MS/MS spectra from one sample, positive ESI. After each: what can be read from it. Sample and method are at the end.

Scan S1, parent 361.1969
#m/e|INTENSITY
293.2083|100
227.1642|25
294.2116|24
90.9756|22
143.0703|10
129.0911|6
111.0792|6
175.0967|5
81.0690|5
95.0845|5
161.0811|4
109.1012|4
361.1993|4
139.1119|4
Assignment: Small ions: 81.0690 C6H9+. Ranked ion formulas (unconfirmed): C16H29N2O7+, score 0.09. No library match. Observed at 10.4 min.

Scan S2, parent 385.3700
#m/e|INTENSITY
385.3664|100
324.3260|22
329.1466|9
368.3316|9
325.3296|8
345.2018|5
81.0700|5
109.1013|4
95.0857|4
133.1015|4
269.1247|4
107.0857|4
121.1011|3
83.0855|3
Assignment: Small ions: 133.1015 C10H13+, 121.1011 C9H13+, 109.1013 C8H13+, 107.0857 C8H11+, 95.0857 C7H11+, 83.0855 C6H11+, 81.0700 C6H9+. No formula scored well. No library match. Observed at 10.5 min.

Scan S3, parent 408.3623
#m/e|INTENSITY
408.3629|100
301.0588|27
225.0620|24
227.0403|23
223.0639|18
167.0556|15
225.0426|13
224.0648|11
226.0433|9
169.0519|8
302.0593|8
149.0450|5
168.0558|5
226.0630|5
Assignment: No formula scored well. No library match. Observed at 10.5 min.

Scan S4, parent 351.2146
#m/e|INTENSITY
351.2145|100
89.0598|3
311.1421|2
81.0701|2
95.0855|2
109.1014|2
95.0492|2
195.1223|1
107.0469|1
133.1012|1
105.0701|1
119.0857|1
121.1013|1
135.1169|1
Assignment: Tentative composition C20H31O5+. Another ion of the same compound would help confirm this. Observed at 10.3 min.
Annotated peaks: 351.2145 C20H31O5+ precursor | 195.1223 C8H19O5+ | 135.1169 C10H15+ | 133.1012 C10H13+ | 121.1013 C9H13+ | 119.0857 C9H11+ | 109.1014 C8H13+ | 105.0701 C8H9+ | 95.0855 C7H11+ | 95.0492 C6H7O+ | 81.0701 C6H9+

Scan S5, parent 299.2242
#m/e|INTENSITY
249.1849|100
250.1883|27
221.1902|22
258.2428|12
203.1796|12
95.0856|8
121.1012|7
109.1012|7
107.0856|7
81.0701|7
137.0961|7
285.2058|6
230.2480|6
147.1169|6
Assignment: Tentatively the lipid FA 16:2;O2 methyl ester (C17H30O4, [M+H]+). Observed at 10.3 min.
Annotated peaks: 285.2058 C16H29O4+ (loss of CH2) | 249.1849 C16H25O2+ (loss of CH6O2) | 221.1902 C15H25O+ (loss of C2H6O3) | 203.1796 C15H23+ (loss of C2H8O4) | 147.1169 C11H15+ | 137.0961 C9H13O+ | 121.1012 C9H13+ | 109.1012 C8H13+ | 107.0856 C8H11+ | 95.0856 C7H11+ | 81.0701 C6H9+

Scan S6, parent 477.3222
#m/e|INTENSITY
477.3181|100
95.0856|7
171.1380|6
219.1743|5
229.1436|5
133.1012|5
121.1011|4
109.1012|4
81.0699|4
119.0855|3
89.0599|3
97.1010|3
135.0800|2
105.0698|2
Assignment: Small ions: 133.1012 C10H13+, 121.1011 C9H13+, 119.0855 C9H11+, 109.1012 C8H13+, 105.0698 C8H9+, 97.1010 C7H13+, 95.0856 C7H11+, 89.0599 C4H9O2+, 81.0699 C6H9+. Ranked ion formulas (unconfirmed): C28H45O6+, score 0.49. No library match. Observed at 10.8 min.

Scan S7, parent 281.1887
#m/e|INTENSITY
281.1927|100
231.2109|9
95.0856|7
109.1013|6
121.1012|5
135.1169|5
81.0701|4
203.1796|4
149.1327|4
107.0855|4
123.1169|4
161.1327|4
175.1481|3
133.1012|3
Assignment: Small ions: 161.1327 C12H17+, 149.1327 C11H17+, 135.1169 C10H15+, 133.1012 C10H13+, 123.1169 C9H15+, 121.1012 C9H13+, 109.1013 C8H13+, 107.0855 C8H11+, 95.0856 C7H11+, 81.0701 C6H9+. No formula scored well. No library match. Observed at 10.3 min.

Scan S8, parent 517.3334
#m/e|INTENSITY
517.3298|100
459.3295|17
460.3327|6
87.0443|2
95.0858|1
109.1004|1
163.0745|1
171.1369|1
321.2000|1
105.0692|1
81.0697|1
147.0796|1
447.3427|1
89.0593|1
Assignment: Small ions: 109.1004 C8H13+, 105.0692 C8H9+, 95.0858 C7H11+, 87.0443 C4H7O2+, 81.0697 C6H9+. No formula scored well. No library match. Observed at 10.6 min.

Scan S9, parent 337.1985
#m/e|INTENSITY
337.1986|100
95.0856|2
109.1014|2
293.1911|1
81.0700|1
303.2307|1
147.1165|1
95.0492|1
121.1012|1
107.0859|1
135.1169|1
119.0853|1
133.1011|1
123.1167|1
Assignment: Tentative composition C17H30NaO5+. Another ion of the same compound would help confirm this. Observed at 10.3 min.
Annotated peaks: 337.1986 C17H30NaO5+ precursor | 147.1165 C11H15+ | 135.1169 C10H15+ | 133.1011 C10H13+ | 123.1167 C9H15+ | 121.1012 C9H13+ | 119.0853 C9H11+ | 109.1014 C8H13+ | 107.0859 C8H11+ | 95.0856 C7H11+ | 95.0492 C6H7O+ | 81.0700 C6H9+

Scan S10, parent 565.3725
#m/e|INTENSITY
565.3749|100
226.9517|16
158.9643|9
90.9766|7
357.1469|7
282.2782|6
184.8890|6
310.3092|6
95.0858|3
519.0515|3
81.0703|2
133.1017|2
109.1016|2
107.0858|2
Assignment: Tentative composition C30H54NaO8+. Another ion of the same compound would help confirm this. Observed at 10.7 min.

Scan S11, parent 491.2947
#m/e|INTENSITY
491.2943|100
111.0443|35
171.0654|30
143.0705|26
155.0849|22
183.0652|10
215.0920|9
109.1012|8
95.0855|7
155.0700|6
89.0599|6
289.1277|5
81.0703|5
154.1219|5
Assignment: Small ions: 155.0849 C12H11+, 143.0705 C7H11O3+, 111.0443 C6H7O2+, 109.1012 C8H13+, 95.0855 C7H11+, 89.0599 C4H9O2+, 81.0703 C6H9+. No formula scored well. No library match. Observed at 11.0 min.

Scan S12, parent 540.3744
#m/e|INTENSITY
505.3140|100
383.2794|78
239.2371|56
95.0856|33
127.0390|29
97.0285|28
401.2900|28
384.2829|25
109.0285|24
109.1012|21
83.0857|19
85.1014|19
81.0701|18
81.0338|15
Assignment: Likely formula C26H50O10 ([M+NH4]+, ion C26H54NO10+). Observed at 10.4 min.
Annotated peaks: 239.2371 C16H31O+ | 127.0390 C6H7O3+ | 109.1012 C8H13+ | 109.0285 C6H5O2+ | 97.0285 C5H5O2+ | 95.0856 C7H11+ | 85.1014 C6H13+ | 83.0857 C6H11+ | 81.0701 C6H9+ | 81.0338 C5H5O+

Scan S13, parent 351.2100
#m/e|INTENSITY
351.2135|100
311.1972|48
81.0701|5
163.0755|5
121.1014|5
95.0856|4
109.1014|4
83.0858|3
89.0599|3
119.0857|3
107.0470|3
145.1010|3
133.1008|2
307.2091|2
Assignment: Small ions: 145.1010 C11H13+, 133.1008 C10H13+, 121.1014 C9H13+, 119.0857 C9H11+, 109.1014 C8H13+, 95.0856 C7H11+, 89.0599 C4H9O2+, 83.0858 C6H11+, 81.0701 C6H9+. No formula scored well. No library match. Observed at 10.4 min.

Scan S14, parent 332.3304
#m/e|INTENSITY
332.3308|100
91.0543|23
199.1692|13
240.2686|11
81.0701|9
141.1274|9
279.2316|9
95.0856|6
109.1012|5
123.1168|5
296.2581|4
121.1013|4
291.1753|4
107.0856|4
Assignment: [M]+ of C23H42N; probably Benzyl-dimethyl-tetradecylammonium, CCCCCCCCCCCCCC[N+](C)(C)Cc1ccccc1 or a near isomer. This scan alone may not settle the call. Observed at 10.5 min.
Annotated peaks: 332.3308 C23H42N+ precursor | 240.2686 C16H34N+ (loss of C7H8) | 123.1168 C9H15+ | 121.1013 C9H13+ | 109.1012 C8H13+ | 107.0856 C8H11+ | 95.0856 C7H11+ | 91.0543 C7H7+ | 81.0701 C6H9+
Structure candidates for C23H42N [M]+, most likely first: Benzyl-dimethyl-tetradecylammonium, CCCCCCCCCCCCCC[N+](C)(C)Cc1ccccc1, p=0.45 | other, p=0.55

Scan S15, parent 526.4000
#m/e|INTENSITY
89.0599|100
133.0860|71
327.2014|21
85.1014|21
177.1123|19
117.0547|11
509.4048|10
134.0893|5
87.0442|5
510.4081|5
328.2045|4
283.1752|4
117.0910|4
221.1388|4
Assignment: Small ions: 117.0547 C5H9O3+, 89.0599 C4H9O2+, 85.1014 C6H13+. No formula scored well. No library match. Observed at 10.9 min.

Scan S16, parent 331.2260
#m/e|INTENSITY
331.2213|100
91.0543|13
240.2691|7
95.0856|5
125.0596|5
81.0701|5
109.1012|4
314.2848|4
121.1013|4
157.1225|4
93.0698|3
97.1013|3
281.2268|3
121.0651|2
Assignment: Small ions: 121.1013 C9H13+, 121.0651 C8H9O+, 109.1012 C8H13+, 97.1013 C7H13+, 95.0856 C7H11+, 93.0698 C7H9+, 91.0543 C7H7+, 81.0701 C6H9+. No formula scored well. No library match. Observed at 10.7 min.

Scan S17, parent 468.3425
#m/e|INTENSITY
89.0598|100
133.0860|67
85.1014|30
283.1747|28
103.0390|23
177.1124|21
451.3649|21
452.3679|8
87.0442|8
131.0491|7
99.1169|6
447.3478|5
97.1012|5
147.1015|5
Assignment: Small ions: 103.0390 C4H7O3+, 99.1169 C7H15+, 97.1012 C7H13+, 89.0598 C4H9O2+, 87.0442 C4H7O2+, 85.1014 C6H13+. Ranked ion formulas (unconfirmed): C25H46N3O5+, score 0.19. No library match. Observed at 10.6 min.

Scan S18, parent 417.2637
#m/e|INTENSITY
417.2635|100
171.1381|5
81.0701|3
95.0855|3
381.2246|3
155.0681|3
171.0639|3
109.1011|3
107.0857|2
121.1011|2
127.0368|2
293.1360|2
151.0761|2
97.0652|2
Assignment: Tentative composition C25H37O5+. Observed at 10.5 min.
Annotated peaks: 417.2635 C25H37O5+ precursor | 171.1381 C10H19O2+ | 151.0761 C9H11O2+ | 121.1011 C9H13+ | 109.1011 C8H13+ | 107.0857 C8H11+ | 97.0652 C6H9O+ | 95.0855 C7H11+ | 81.0701 C6H9+
Structure candidates for C25H36O5 [M+H]+, most likely first: CC(=CCCC(C)(O)CCCc1ccco1)CCCC(C)C=C1OC(=O)C(C)=C1O, p=0.09 | manoalide, CC(=CCCC1=CCC(C2=CC(=O)OC2O)OC1O)CCC1=C(C)CCCC1(C)C, p=0.09 | CC(=CCCC(C)(O)CCCC(C)C=C1OC(=O)C(C)=C1O)CCCc1ccoc1, p=0.09 | other, p=0.73

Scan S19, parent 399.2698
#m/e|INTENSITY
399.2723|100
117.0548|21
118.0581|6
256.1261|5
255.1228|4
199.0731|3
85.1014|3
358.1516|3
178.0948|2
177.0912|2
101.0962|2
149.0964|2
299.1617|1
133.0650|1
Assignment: Likely formula C20H40O6 ([M+Na]+, ion C20H40NaO6+). Another ion of the same compound would help confirm this. Observed at 11.0 min.
Annotated peaks: 399.2723 C20H40NaO6+ precursor | 177.0912 C11H13O2+ | 149.0964 C10H13O+ | 133.0650 C9H9O+ | 117.0548 C5H9O3+ | 101.0962 C6H13O+ | 85.1014 C6H13+

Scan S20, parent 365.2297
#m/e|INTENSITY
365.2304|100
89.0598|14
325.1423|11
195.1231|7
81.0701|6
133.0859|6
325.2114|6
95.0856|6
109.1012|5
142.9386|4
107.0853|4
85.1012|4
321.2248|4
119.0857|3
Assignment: Small ions: 119.0857 C9H11+, 109.1012 C8H13+, 107.0853 C8H11+, 95.0856 C7H11+, 89.0598 C4H9O2+, 85.1012 C6H13+, 81.0701 C6H9+. No formula scored well. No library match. Observed at 10.7 min.

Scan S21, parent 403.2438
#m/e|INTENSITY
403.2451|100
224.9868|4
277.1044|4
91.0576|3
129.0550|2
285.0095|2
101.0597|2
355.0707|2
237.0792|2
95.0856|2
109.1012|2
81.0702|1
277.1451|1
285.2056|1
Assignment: Likely formula C22H36O5 ([M+Na]+, ion C22H36NaO5+). Another ion of the same compound would help confirm this. Observed at 11.0 min.
Annotated peaks: 403.2451 C22H36NaO5+ precursor | 285.2056 C16H29O4+ | 277.1451 C16H21O4+ | 277.1044 C13H18NaO5+ | 129.0550 C6H9O3+ | 109.1012 C8H13+ | 101.0597 C5H9O2+ | 95.0856 C7H11+ | 81.0702 C6H9+

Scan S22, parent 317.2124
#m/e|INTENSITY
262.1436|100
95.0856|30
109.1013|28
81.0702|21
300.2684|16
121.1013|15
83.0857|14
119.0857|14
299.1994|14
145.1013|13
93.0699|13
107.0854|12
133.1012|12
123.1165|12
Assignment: Composition C20H29O3+; not identified further. Observed at 10.4 min.
Annotated peaks: 299.1994 C20H27O2+ (loss of H2O) | 145.1013 C11H13+ | 133.1012 C10H13+ | 123.1165 C9H15+ | 121.1013 C9H13+ | 119.0857 C9H11+ | 109.1013 C8H13+ | 107.0854 C8H11+ | 95.0856 C7H11+ | 93.0699 C7H9+ | 83.0857 C6H11+ | 81.0702 C6H9+
Structure candidates for C20H28O3 [M+H]+, most likely first: CC(C)(O)c1ccc2c(c1)CCC1C(C)(C(=O)O)CCCC21C, p=0.16 | Hardwickic acid, CC1CCC2(C)C(C(=O)O)=CCCC2C1(C)CCc1ccoc1, p=0.05 | hydroxyretinoate, CC(C=CC1=C(C)C(O)CCC1(C)C)=CC=CC(C)=CC(=O)O, p=0.05 | 4beta-Carboxy-19-nortotarol, CC(C)c1c(O)ccc2c1CCC1C(C)(C(=O)O)CCCC21C, p=0.04 | other, p=0.70

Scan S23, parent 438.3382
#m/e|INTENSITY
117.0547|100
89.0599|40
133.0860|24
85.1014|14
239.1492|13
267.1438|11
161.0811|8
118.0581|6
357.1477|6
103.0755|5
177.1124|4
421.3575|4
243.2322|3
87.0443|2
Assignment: Small ions: 117.0547 C5H9O3+, 89.0599 C4H9O2+, 85.1014 C6H13+. No formula scored well. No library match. Observed at 11.0 min.

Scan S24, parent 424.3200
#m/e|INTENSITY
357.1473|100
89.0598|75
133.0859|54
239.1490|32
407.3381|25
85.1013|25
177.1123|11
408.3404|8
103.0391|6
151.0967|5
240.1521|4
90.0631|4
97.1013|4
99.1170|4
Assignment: Small ions: 103.0391 C4H7O3+, 89.0598 C4H9O2+, 85.1013 C6H13+. No formula scored well. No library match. Observed at 10.6 min.

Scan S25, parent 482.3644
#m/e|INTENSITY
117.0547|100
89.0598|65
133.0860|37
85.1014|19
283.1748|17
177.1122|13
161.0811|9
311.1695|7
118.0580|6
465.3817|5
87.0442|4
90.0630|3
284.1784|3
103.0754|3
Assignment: Small ions: 117.0547 C5H9O3+, 89.0598 C4H9O2+, 85.1014 C6H13+. No formula scored well. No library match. Observed at 10.9 min.

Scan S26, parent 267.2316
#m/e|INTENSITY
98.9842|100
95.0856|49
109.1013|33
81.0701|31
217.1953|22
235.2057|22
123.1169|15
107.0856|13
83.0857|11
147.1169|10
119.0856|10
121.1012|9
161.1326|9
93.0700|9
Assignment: Likely formula C17H30O2 ([M+H]+, ion C17H31O2+). Observed at 10.2 min.
Annotated peaks: 235.2057 C16H27O+ (loss of CH4O) | 217.1953 C16H25+ (loss of CH6O2) | 123.1169 C9H15+ | 121.1012 C9H13+ | 119.0856 C9H11+ | 109.1013 C8H13+ | 107.0856 C8H11+ | 95.0856 C7H11+ | 93.0700 C7H9+ | 83.0857 C6H11+ | 81.0701 C6H9+

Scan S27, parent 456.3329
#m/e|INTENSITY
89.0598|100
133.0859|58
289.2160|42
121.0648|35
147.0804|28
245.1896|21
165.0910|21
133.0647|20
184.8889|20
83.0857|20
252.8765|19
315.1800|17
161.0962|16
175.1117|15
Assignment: Ranked ion formulas (unconfirmed): C25H46NO6+, score 0.77. Top candidate: [M+NH4]+ of C25H42O6. If C25H46NO6+: peaks explained: 315.1800 C16H27O6+, 245.1896 C17H25O+, 175.1117 C12H15O+, 165.0910 C10H13O2+, 161.0962 C11H13O+, 147.0804 C10H11O+, 133.0647 C9H9O+, 121.0648 C8H9O+, 83.0857 C6H11+. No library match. Observed at 10.5 min.

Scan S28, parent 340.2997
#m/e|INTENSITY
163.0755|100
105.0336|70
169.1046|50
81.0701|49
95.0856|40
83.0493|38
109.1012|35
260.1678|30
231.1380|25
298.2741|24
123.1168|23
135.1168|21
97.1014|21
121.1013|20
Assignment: Small ions: 135.1168 C10H15+, 123.1168 C9H15+, 121.1013 C9H13+, 109.1012 C8H13+, 97.1014 C7H13+, 95.0856 C7H11+, 83.0493 C5H7O+, 81.0701 C6H9+. No formula scored well. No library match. Observed at 10.5 min.

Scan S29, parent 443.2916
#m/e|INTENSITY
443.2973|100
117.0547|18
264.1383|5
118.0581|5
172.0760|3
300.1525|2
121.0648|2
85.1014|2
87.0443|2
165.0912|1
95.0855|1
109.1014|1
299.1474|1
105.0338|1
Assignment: Small ions: 117.0547 C5H9O3+, 109.1014 C8H13+, 95.0855 C7H11+, 87.0443 C4H7O2+, 85.1014 C6H13+. No formula scored well. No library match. Observed at 11.0 min.

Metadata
Source given for the study: environmental samples
MS platform: Q Exactive
Preparation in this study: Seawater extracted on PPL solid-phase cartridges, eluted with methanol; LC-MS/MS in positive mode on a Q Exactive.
Material: seawater dissolved organic matter
Method: positive mode
Extract: PPL solid-phase extraction
Study: Marine DOM Hawaii K-Bay Survey
Tags: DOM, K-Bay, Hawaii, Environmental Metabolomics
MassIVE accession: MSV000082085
